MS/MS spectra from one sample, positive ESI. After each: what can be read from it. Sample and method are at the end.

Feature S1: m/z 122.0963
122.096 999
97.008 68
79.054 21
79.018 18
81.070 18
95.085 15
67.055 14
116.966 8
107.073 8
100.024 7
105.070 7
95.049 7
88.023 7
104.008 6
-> The ion is C8H12N+. It comes off at 145 s.

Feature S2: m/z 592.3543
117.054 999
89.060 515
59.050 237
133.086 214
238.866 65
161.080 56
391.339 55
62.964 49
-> Likely COC(=O)COCCOCCOCCOCCOCCOCCOCCOCCOCCOCCOCCO (C25H50O14, [M+NH4]+). Confidence 0.72. It comes off at 196 s.
Candidates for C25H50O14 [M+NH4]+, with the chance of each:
  COC(=O)COCCOCCOCCOCCOCCOCCOCCOCCOCCOCCOCCO, p=0.72
  not listed, p=0.28
Peaks:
  59.050: C3H7O+
  89.060: C4H9O2+
  117.054: C5H9O3+
  133.086: C6H13O3+
  161.080: C7H13O4+

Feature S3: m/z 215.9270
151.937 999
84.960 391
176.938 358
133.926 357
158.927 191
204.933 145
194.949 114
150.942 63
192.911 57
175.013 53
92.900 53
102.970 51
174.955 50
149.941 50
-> Likely inorganic or metal-containing ion. Confidence 0.65. It comes off at 720 s.

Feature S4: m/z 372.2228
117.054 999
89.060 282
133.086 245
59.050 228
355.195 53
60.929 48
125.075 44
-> Likely COC(=O)COCCOCCOCCOCCOCCOCCO (C15H30O9, [M+NH4]+). Likely class: Carboxylic acids and derivatives. Confidence 0.71. It comes off at 162 s.
Candidates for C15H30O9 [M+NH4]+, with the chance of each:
  COC(=O)COCCOCCOCCOCCOCCOCCO, p=0.71
  O=C(O)CCOCCOCCOCCOCCOCCOCCO, p=0.05
  not listed, p=0.24
Peaks:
  59.050: C3H7O+
  89.060: C4H9O2+
  117.054: C5H9O3+
  133.086: C6H13O3+
  355.195: C15H31O9+ (loss of NH3)

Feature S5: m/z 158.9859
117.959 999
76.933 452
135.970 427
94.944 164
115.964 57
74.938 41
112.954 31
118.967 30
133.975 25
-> Likely inorganic or metal-containing ion. Confidence 0.80. It comes off at 711 s.

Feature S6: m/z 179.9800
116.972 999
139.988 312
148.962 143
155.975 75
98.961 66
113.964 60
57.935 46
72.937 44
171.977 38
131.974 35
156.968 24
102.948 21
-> Likely inorganic or metal-containing ion. Confidence 0.80. It comes off at 544 s.

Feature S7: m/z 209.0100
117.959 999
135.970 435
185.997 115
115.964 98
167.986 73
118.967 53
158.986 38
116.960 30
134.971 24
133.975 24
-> Likely inorganic or metal-containing ion. Confidence 0.80. It comes off at 712 s.

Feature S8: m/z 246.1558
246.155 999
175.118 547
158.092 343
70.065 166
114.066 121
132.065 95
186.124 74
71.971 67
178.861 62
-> C9H20N5O3+; most likely C9H19N5O3 as [M+H]+. No structure assigned. Confidence 0.89. It comes off at 152 s.
Candidates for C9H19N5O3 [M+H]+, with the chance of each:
  alanylarginine, CC(N)C(=O)NC(CCCN=C(N)N)C(=O)O, p=0.19
  Arginylalanine, CC(NC(=O)C(N)CCCNC(=N)N)C(=O)O, p=0.06
  not listed, p=0.75
Peaks:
  70.065: C4H8N+
  114.066: C4H8N3O+
  132.065: C5H10NO3+
  158.092: C6H12N3O2+ (loss of C3H8N2O)
  175.118: C6H15N4O2+ (loss of C3H5NO)
  186.124: C8H16N3O2+ (loss of CH4N2O)
  246.155: precursor

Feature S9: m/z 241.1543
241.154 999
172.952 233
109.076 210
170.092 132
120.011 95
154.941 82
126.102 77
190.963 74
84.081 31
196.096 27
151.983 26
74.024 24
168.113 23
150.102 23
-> Losses from the precursor: C2H7N to 196.096. Low-mass fragments fit 170.092 C7H12N3O2+, 168.113 C8H14N3O+, 109.076 C6H9N2+, 84.081 C5H10N+, 74.024 C2H4NO2+. Formula: undetermined. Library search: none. It comes off at 27 s.

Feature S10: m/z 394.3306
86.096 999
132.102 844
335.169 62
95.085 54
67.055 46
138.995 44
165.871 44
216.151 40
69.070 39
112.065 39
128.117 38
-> Likely the lipid FA 18:2 amide of leucine (C24H43NO3, [M+H]+). Confidence 0.77. It comes off at 474 s.
Peaks:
  67.055: C5H7+
  86.096: C5H12N+
  95.085: C7H11+
  132.102: C6H14NO2+

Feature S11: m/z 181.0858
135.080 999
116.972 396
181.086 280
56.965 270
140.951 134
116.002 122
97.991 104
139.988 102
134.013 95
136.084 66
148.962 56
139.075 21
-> C10H13O3+; most likely C10H12O3 as [M+H]+. No structure assigned. It comes off at 263 s.

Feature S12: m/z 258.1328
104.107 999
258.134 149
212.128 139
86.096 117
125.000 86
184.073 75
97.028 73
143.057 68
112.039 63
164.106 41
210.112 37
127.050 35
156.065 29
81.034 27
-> Losses from the precursor: CH2O2 to 212.128. Formula candidates: C12H20NO5+ 0.83. Top candidate: [M+H]+ of C12H19NO5. Under C12H20NO5+: assigned ions: 212.128 C11H18NO3+, 164.106 C10H14NO+, 112.039 C5H6NO2+, 104.107 C5H14NO+, 97.028 C5H5O2+, 86.096 C5H12N+. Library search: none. It comes off at 28 s.

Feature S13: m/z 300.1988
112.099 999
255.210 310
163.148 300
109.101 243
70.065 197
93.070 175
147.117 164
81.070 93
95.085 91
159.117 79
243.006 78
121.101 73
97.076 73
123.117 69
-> Low-mass fragments fit 163.148 C12H19+, 123.117 C9H15+, 121.101 C9H13+, 109.101 C8H13+, 97.076 C5H9N2+, 95.085 C7H11+, 93.070 C7H9+, 81.070 C6H9+, 70.065 C4H8N+. Possible markers: 70.065 (proline immonium). Formula: undetermined. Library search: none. It comes off at 292 s.

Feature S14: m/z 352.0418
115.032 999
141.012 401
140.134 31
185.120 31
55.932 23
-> [M+H]+ of C14H13N3O4S2; best candidate, uncertain: Meloxicam, Cc1cnc(NC(=O)C2=C(O)c3ccccc3S(=O)(=O)N2C)s1. Likely class: Benzothiazines. Confidence 0.62. It comes off at 293 s.
Candidates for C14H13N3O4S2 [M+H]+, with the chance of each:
  Meloxicam, Cc1cnc(NC(=O)C2=C(O)c3ccccc3S(=O)(=O)N2C)s1, p=0.79
  not listed, p=0.21
Peaks:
  115.032: C4H7N2S+
  141.012: C5H5N2OS+

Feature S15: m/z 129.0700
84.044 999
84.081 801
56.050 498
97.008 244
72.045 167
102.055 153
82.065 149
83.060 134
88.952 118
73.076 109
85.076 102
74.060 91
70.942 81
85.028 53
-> Formula: undetermined. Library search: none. It comes off at 36 s.

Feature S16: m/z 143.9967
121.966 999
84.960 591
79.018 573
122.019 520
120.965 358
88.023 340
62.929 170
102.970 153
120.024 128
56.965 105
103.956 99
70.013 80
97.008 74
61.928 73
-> Low-mass fragments fit 79.018 C5H3O+. Formula: undetermined. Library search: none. It comes off at 717 s.

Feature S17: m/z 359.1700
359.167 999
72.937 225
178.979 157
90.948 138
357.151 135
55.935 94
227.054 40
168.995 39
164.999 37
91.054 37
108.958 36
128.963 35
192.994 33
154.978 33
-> Reads as iron adduct ion (FeC17H35O2S+). Confidence 0.77. It comes off at 471 s.

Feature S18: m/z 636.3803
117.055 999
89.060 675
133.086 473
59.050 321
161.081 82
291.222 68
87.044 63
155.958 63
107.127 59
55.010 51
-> Likely COC(=O)COCCOCCOCCOCCOCCOCCOCCOCCOCCOCCOCCOCCO (C27H54O15, [M+NH4]+). Confidence 0.73. It comes off at 200 s.
Candidates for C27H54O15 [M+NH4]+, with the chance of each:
  COC(=O)COCCOCCOCCOCCOCCOCCOCCOCCOCCOCCOCCOCCO, p=0.73
  O=C(O)CCOCCOCCOCCOCCOCCOCCOCCOCCOCCOCCOCCOCCO, p=0.06
  not listed, p=0.21
Peaks:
  59.050: C3H7O+
  87.044: C4H7O2+
  89.060: C4H9O2+
  117.055: C5H9O3+
  133.086: C6H13O3+
  161.081: C7H13O4+

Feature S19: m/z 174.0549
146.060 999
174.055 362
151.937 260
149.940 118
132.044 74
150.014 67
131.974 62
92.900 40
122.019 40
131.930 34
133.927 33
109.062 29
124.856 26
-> Tentative composition C10H8NO2+. May be an in-source fragment. Confidence 0.88. It comes off at 152 s.
Peaks:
  132.044: C8H6NO+ (loss of C2H2O)
  146.060: C9H8NO+ (loss of CO)
  174.055: precursor

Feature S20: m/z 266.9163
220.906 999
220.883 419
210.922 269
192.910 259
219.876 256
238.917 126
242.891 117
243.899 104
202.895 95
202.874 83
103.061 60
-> Likely inorganic or metal-containing ion. Confidence 0.80. It comes off at 721 s.

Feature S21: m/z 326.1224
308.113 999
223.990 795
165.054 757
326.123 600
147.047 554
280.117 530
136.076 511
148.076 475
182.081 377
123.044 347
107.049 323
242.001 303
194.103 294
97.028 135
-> Tentative composition C15H20NO7+. Confidence 0.82. It comes off at 26 s.
Candidates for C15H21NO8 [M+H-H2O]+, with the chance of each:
  N-Fructosyl tyrosine, O=C(O)C(Cc1ccc(O)cc1)NCC1(O)OC(CO)C(O)C1O, p=0.26
  N-(1-deoxy-fructopyranos-1-yl)-tyrosine betaine, O=C(O)C(Cc1ccc(O)cc1)NCC1(O)OCC(O)C(O)C1O, p=0.11
  O=C(O)C(Cc1ccc(O)cc1)NCC(=O)C(O)C(O)C(O)CO, p=0.09
  O=C(O)C(Cc1ccc(O)cc1)NC1(CO)OC(CO)C(O)C1O, p=0.04
  not listed, p=0.50
Peaks:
  97.028: C5H5O2+
  107.049: C7H7O+
  123.044: C7H7O2+
  136.076: C8H10NO+
  148.076: C9H10NO+
  165.054: C9H9O3+
  182.081: C9H12NO3+
  194.103: C7H16NO5+
  280.117: C14H18NO5+ (loss of CH2O2)
  308.113: C15H18NO6+ (loss of H2O)
  326.123: precursor

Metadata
Species: Rattus norvegicus
Acquired on: Q Exactive
Preparation in this study: Plasma extracted with methanol-water (4:1); reverse-phase C18 LC-MS/MS, positive electrospray, Q Exactive.
Method: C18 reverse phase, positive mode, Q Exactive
Time: day 60
Treatment: prebiotic diet
Latitude and longitude as deposited: 40.10 N, 102.50 W
Light cycle: circadian disruption
Material: blood plasma
Extract: methanol-water (4:1)
Strain: Sprague-Dawley
Data set: ONR Primary - Rat - plasma
